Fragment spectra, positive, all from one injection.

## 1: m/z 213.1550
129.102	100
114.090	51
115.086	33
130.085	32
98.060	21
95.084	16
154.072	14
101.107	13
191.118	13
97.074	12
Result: Small ions: 101.107 C5H13N2+. No formula scored well. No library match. Retention 403 s.

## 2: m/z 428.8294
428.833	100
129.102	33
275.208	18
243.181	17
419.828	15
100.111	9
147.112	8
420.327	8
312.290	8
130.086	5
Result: Small ions: 100.111 C6H14N+. No formula scored well. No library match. Retention 397 s.

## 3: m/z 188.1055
115.053	100	C9H7+ (C3H7NO lost)
178.078	26
163.087	18
164.108	15
103.020	12
165.069	10
144.080	10	C10H10N+ (C2H4O lost)
102.929	8
128.061	7
129.087	7
Result: Tentative composition C12H14NO+. (p = 0.61). Retention 405 s.

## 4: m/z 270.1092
115.053	100	C9H7+
193.101	71	C15H13+ (CH3NO3 lost)
178.078	33
210.127	24
106.064	19	C7H8N+
194.104	12
181.101	11	C14H13+ (C2H3NO3 lost)
107.048	9	C7H7O+
116.057	8
133.064	7	C9H9O+
Result: Ion C16H16NO3+, likely [M+H]+ of C16H15NO3; structure open. (p = 0.81). Retention 405 s.

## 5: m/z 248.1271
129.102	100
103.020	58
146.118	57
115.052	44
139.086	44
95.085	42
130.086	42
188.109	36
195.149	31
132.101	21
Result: No formula scored well. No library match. Retention 406 s.

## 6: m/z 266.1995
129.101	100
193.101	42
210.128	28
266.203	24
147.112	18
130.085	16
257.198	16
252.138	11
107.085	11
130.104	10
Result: No formula scored well. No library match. Retention 396 s.

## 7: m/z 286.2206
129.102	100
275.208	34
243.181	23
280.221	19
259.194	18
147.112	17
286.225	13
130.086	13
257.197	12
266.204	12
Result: No formula scored well. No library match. Retention 397 s.

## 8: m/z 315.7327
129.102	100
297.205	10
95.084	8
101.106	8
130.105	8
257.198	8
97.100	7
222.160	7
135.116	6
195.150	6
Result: Small ions: 101.106 C5H13N2+, 97.100 C7H13+. No formula scored well. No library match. Retention 400 s.

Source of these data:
Sample origin: Photorhabdus or Xenorhabdus
Instrument: impact
Preparation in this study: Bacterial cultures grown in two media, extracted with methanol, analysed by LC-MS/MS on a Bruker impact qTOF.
Extract: methanol
Method: Bruker impact qTOF LC-MS/MS
Material: bacterial culture extract
Study: PhotoXeno Thai screen
Tags: Thailand, Bacteria, Xenorhabdus, Photorhabdus
